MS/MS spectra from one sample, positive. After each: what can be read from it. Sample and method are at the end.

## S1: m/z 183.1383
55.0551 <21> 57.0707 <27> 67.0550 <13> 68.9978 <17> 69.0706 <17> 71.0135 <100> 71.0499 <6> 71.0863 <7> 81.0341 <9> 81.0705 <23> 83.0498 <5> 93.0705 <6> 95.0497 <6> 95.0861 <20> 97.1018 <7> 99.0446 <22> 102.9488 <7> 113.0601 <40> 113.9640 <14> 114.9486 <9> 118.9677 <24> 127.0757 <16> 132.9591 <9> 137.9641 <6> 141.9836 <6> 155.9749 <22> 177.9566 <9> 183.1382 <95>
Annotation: Low-mass fragments fit 113.0601 C6H9O2+, 99.0446 C5H7O2+, 97.1018 C7H13+, 95.0861 C7H11+, 95.0497 C6H7O+, 93.0705 C7H9+, 83.0498 C5H7O+, 81.0705 C6H9+, 81.0341 C5H5O+, 71.0863 C5H11+, 71.0499 C4H7O+, 71.0135 C3H3O2+, 69.0706 C5H9+, 67.0550 C5H7+, 57.0707 C4H9+, 55.0551 C4H7+. Elutes at 376 s.

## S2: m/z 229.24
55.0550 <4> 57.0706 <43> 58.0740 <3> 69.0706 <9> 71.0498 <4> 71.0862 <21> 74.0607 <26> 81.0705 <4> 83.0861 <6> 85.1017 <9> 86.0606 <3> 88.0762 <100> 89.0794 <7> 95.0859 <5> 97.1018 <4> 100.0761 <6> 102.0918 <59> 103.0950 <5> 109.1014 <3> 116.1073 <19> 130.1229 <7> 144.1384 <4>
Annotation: No annotation. Elutes at 379 s.

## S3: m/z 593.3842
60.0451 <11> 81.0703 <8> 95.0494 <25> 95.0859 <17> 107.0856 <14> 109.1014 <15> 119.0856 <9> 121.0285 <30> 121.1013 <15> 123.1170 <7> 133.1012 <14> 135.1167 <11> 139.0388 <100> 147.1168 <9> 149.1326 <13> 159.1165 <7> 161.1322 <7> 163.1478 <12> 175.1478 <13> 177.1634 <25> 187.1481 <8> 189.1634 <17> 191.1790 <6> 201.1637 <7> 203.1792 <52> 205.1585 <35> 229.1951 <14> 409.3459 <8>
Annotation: Low-mass fragments fit 163.1478 C12H19+, 161.1322 C12H17+, 159.1165 C12H15+, 149.1326 C11H17+, 147.1168 C11H15+, 135.1167 C10H15+, 123.1170 C9H15+, 119.0856 C9H11+, 109.1014 C8H13+, 107.0856 C8H11+, 95.0859 C7H11+, 81.0703 C6H9+, 60.0451 C2H6NO+. Elutes at 381 s.

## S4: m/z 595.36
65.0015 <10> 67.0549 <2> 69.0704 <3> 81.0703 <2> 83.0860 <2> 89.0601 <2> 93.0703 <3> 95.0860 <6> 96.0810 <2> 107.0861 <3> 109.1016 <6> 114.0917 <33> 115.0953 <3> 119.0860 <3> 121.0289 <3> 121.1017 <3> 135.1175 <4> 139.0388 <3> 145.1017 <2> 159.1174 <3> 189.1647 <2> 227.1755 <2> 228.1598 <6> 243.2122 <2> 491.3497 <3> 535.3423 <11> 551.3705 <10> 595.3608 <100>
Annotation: Low-mass fragments fit 159.1174 C12H15+, 145.1017 C11H13+, 135.1175 C10H15+, 119.0860 C9H11+, 109.1016 C8H13+, 107.0861 C8H11+, 96.0810 C6H10N+, 95.0860 C7H11+, 93.0703 C7H9+, 89.0601 C4H9O2+, 83.0860 C6H11+, 81.0703 C6H9+, 69.0704 C5H9+, 67.0549 C5H7+. Elutes at 379 s.

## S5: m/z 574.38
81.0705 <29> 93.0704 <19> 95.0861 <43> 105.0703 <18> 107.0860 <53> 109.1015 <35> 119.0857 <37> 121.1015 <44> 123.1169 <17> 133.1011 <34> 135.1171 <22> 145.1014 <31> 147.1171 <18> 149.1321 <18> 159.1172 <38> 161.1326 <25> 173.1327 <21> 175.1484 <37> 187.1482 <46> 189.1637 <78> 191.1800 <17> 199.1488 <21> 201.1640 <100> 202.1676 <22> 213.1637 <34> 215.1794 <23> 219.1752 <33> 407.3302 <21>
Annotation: Best ion formula, uncertain: C34H53O7+. The selected precursor is its M+1 isotope peak. (p = 0.67). Elutes at 378 s.

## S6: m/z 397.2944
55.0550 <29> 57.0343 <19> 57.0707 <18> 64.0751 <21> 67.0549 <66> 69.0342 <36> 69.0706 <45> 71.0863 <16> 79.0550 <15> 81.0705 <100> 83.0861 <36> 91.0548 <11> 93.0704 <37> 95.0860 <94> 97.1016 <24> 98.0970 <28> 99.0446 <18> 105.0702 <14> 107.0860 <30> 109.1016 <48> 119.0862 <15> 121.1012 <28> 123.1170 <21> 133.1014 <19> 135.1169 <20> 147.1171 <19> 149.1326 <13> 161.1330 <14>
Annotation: Low-mass fragments fit 161.1330 C12H17+, 149.1326 C11H17+, 147.1171 C11H15+, 135.1169 C10H15+, 123.1170 C9H15+, 119.0862 C9H11+, 109.1016 C8H13+, 107.0860 C8H11+, 105.0702 C8H9+, 99.0446 C5H7O2+, 98.0970 C6H12N+, 97.1016 C7H13+, 95.0860 C7H11+, 93.0704 C7H9+, 91.0548 C7H7+, 83.0861 C6H11+, 81.0705 C6H9+, 79.0550 C6H7+, 71.0863 C5H11+, 69.0706 C5H9+, 69.0342 C4H5O+, 67.0549 C5H7+, 57.0707 C4H9+, 57.0343 C3H5O+, 55.0550 C4H7+. Elutes at 387 s.

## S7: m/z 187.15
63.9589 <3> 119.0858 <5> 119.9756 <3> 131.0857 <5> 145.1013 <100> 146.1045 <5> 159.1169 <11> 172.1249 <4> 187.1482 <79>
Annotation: Low-mass fragments fit 159.1169 C12H15+, 145.1013 C11H13+. Elutes at 388 s.

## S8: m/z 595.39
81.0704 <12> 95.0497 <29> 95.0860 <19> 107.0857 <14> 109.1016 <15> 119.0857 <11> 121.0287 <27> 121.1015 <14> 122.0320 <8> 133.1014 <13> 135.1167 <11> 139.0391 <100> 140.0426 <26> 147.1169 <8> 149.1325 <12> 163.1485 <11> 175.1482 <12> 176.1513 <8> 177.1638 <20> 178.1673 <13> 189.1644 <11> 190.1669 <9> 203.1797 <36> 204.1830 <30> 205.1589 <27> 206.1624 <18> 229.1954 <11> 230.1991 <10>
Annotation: Low-mass fragments fit 163.1485 C12H19+, 149.1325 C11H17+, 147.1169 C11H15+, 135.1167 C10H15+, 119.0857 C9H11+, 109.1016 C8H13+, 107.0857 C8H11+, 95.0860 C7H11+, 95.0497 C6H7O+, 81.0704 C6H9+. Elutes at 382 s.

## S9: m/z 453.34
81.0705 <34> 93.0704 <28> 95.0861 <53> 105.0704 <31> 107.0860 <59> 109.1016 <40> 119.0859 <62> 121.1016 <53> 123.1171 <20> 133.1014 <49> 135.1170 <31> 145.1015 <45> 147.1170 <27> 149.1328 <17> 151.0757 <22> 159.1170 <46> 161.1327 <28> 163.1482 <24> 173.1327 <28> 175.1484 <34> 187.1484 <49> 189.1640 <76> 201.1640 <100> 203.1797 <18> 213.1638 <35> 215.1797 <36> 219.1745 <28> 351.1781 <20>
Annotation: Low-mass fragments fit 173.1327 C13H17+, 163.1482 C12H19+, 161.1327 C12H17+, 159.1170 C12H15+, 149.1328 C11H17+, 147.1170 C11H15+, 145.1015 C11H13+, 135.1170 C10H15+, 123.1171 C9H15+, 119.0859 C9H11+, 109.1016 C8H13+, 107.0860 C8H11+, 105.0704 C8H9+, 95.0861 C7H11+, 93.0704 C7H9+, 81.0705 C6H9+. Elutes at 378 s.

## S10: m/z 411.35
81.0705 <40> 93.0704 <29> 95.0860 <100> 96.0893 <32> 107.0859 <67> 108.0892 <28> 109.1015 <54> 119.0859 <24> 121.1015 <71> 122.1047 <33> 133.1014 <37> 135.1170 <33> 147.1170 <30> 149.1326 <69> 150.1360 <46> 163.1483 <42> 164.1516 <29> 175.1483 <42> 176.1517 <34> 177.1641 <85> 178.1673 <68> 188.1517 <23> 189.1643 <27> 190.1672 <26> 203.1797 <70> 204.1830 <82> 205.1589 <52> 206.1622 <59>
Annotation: Low-mass fragments fit 163.1483 C12H19+, 149.1326 C11H17+, 147.1170 C11H15+, 135.1170 C10H15+, 119.0859 C9H11+, 109.1015 C8H13+, 107.0859 C8H11+, 95.0860 C7H11+, 93.0704 C7H9+, 81.0705 C6H9+. Elutes at 384 s.

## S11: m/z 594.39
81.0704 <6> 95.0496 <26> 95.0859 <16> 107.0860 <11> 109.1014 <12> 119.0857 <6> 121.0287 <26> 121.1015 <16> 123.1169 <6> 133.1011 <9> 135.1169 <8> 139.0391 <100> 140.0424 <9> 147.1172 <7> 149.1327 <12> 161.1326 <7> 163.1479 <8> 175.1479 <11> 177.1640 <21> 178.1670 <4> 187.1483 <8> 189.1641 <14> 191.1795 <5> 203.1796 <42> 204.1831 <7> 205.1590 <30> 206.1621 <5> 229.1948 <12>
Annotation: Low-mass fragments fit 163.1479 C12H19+, 161.1326 C12H17+, 149.1327 C11H17+, 147.1172 C11H15+, 135.1169 C10H15+, 123.1169 C9H15+, 119.0857 C9H11+, 109.1014 C8H13+, 107.0860 C8H11+, 95.0859 C7H11+, 95.0496 C6H7O+, 81.0704 C6H9+. Elutes at 385 s.

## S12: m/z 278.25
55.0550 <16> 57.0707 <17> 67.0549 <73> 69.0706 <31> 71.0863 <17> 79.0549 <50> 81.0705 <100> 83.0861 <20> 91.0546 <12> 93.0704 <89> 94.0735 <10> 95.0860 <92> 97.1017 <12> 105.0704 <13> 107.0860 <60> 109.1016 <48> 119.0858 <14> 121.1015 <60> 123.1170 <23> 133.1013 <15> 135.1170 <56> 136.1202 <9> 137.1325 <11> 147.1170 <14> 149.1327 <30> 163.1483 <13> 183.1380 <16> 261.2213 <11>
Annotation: Low-mass fragments fit 149.1327 C11H17+, 147.1170 C11H15+, 135.1170 C10H15+, 123.1170 C9H15+, 119.0858 C9H11+, 109.1016 C8H13+, 107.0860 C8H11+, 105.0704 C8H9+, 97.1017 C7H13+, 95.0860 C7H11+, 93.0704 C7H9+, 91.0546 C7H7+, 83.0861 C6H11+, 81.0705 C6H9+, 79.0549 C6H7+, 71.0863 C5H11+, 69.0706 C5H9+, 67.0549 C5H7+, 57.0707 C4H9+, 55.0550 C4H7+. Elutes at 377 s.

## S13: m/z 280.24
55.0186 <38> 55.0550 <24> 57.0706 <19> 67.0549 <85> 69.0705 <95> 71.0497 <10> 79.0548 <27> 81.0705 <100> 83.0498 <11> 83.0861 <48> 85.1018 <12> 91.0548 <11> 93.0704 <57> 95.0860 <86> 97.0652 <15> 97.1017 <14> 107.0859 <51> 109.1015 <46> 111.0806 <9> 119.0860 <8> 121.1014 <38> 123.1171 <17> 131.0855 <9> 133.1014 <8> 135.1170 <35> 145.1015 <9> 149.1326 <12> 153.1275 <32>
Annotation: Low-mass fragments fit 149.1326 C11H17+, 135.1170 C10H15+, 123.1171 C9H15+, 119.0860 C9H11+, 109.1015 C8H13+, 107.0859 C8H11+, 97.1017 C7H13+, 97.0652 C6H9O+, 95.0860 C7H11+, 93.0704 C7H9+, 91.0548 C7H7+, 85.1018 C6H13+, 83.0861 C6H11+, 83.0498 C5H7O+, 81.0705 C6H9+, 79.0548 C6H7+, 71.0497 C4H7O+, 69.0705 C5H9+, 67.0549 C5H7+, 57.0706 C4H9+, 55.0550 C4H7+, 55.0186 C3H3O+. Elutes at 379 s.

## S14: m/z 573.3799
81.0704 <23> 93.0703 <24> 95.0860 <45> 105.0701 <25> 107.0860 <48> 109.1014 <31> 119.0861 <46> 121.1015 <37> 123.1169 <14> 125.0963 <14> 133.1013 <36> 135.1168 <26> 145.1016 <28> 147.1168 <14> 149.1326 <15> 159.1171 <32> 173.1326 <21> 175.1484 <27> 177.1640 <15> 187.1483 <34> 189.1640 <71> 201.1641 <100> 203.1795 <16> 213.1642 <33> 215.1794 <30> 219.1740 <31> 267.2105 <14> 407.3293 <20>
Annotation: Low-mass fragments fit 173.1326 C13H17+, 159.1171 C12H15+, 149.1326 C11H17+, 147.1168 C11H15+, 145.1016 C11H13+, 135.1168 C10H15+, 123.1169 C9H15+, 119.0861 C9H11+, 109.1014 C8H13+, 107.0860 C8H11+, 105.0701 C8H9+, 95.0860 C7H11+, 93.0703 C7H9+, 81.0704 C6H9+. Elutes at 377 s.

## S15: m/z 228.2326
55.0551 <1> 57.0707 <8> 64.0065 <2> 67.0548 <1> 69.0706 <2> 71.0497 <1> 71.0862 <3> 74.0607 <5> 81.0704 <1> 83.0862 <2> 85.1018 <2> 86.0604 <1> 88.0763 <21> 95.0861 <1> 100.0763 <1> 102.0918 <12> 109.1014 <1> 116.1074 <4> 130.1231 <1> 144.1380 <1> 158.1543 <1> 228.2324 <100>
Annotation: Low-mass fragments fit 130.1231 C7H16NO+, 116.1074 C6H14NO+, 102.0918 C5H12NO+, 100.0763 C5H10NO+, 88.0763 C4H10NO+, 85.1018 C6H13+, 83.0862 C6H11+, 74.0607 C3H8NO+, 71.0862 C5H11+, 69.0706 C5H9+, 57.0707 C4H9+. Elutes at 378 s.

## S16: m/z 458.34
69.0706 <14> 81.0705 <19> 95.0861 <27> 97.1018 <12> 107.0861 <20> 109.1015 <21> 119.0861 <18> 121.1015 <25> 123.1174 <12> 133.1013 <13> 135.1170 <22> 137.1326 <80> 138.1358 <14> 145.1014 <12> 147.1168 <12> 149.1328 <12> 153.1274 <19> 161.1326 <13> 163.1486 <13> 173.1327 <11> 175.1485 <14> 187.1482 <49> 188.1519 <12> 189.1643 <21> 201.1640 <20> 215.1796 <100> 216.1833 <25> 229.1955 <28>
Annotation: Low-mass fragments fit 173.1327 C13H17+, 163.1486 C12H19+, 161.1326 C12H17+, 149.1328 C11H17+, 147.1168 C11H15+, 145.1014 C11H13+, 137.1326 C10H17+, 135.1170 C10H15+, 123.1174 C9H15+, 119.0861 C9H11+, 109.1015 C8H13+, 107.0861 C8H11+, 97.1018 C7H13+, 95.0861 C7H11+, 81.0705 C6H9+, 69.0706 C5H9+. Elutes at 378 s.

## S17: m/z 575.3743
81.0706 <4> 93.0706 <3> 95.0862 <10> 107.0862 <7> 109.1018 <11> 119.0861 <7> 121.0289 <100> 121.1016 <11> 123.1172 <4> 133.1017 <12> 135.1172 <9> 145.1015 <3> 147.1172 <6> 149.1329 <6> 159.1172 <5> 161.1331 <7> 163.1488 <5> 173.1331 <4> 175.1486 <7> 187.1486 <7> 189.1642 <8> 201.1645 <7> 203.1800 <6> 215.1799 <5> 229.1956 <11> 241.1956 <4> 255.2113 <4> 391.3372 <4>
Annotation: Low-mass fragments fit 161.1331 C12H17+, 149.1329 C11H17+, 147.1172 C11H15+, 135.1172 C10H15+, 119.0861 C9H11+, 109.1018 C8H13+, 107.0862 C8H11+, 95.0862 C7H11+. Elutes at 384 s.

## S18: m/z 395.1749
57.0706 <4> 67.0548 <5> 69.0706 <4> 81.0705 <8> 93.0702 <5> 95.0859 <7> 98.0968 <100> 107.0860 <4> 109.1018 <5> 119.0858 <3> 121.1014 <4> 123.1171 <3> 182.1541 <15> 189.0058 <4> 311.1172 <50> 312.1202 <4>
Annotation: Low-mass fragments fit 109.1018 C8H13+, 98.0968 C6H12N+, 95.0859 C7H11+, 93.0702 C7H9+, 81.0705 C6H9+, 67.0548 C5H7+. Elutes at 380 s.

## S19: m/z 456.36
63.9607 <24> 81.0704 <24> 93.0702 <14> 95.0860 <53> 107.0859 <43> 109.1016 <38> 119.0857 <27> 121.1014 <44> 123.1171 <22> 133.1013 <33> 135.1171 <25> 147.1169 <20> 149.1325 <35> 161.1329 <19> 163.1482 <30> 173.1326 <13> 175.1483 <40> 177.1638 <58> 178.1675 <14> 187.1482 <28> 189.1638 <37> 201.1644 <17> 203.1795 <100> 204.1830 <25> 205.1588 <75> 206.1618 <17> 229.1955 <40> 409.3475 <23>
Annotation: Low-mass fragments fit 173.1326 C13H17+, 163.1482 C12H19+, 161.1329 C12H17+, 149.1325 C11H17+, 147.1169 C11H15+, 135.1171 C10H15+, 123.1171 C9H15+, 119.0857 C9H11+, 109.1016 C8H13+, 107.0859 C8H11+, 95.0860 C7H11+, 93.0702 C7H9+, 81.0704 C6H9+. Elutes at 385 s.

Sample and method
Source: Euphorbiaceae
Mass spectrometer: Q-Exactive Plus
Preparation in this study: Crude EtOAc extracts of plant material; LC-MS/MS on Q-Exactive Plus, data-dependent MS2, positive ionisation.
Setting: New Caledonia
Extract: ethyl acetate
Method: Q-Exactive Plus, ddMS2, positive mode
Material: plant crude extract
Data set: New Caledonian Euphorbiaceae part2
